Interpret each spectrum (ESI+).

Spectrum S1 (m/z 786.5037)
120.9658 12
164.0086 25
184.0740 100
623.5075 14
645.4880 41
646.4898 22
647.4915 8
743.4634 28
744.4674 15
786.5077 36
Ion formula C43H74NNaO8P+; adduct and structure open. Estimated probability 0.98. Retention time: 13.1 min.
Fragment ions: 786.5077: precursor; 744.4674: C41H70NaO8P+•; 743.4634: C41H69NaO8P+; 164.0086: C2H8NNaO4P+

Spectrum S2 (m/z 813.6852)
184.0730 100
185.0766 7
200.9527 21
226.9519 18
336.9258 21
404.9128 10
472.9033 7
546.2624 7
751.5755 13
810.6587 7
Likely formula C47H93N2O6P ([M+H]+, ion C47H94N2O6P+). Estimated probability 0.86. Retention time: 13.1 min.
Fragment ions: 184.0730: C5H15NO4P+

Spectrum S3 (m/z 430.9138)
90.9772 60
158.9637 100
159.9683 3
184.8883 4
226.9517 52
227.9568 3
Reads as salt cluster ion (C6H6O12Na7+). Estimated probability 0.84. Retention time: 13.2 min.

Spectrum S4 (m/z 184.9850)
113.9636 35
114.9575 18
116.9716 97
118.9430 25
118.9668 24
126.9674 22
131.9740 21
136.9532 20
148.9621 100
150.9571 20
Reads as inorganic or metal-containing ion. Estimated probability 0.80. Retention time: 13.3 min.

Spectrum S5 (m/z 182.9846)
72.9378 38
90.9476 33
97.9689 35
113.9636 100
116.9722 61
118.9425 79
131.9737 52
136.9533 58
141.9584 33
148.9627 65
Reads as inorganic or metal-containing ion. Estimated probability 0.80. Retention time: 13.3 min.

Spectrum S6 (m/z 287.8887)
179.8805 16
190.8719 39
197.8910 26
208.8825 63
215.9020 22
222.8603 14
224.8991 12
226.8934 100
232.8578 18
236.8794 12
Reads as inorganic or metal-containing ion. Estimated probability 0.80. Retention time: 13.3 min.

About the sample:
Source given for the study: food metagenome
MS platform: maXis
Material: food and beverage
Extract: ethanol
Method: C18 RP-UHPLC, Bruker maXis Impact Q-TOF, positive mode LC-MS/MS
Study: Global Foodomics dataset 3500
Tags: food
Repository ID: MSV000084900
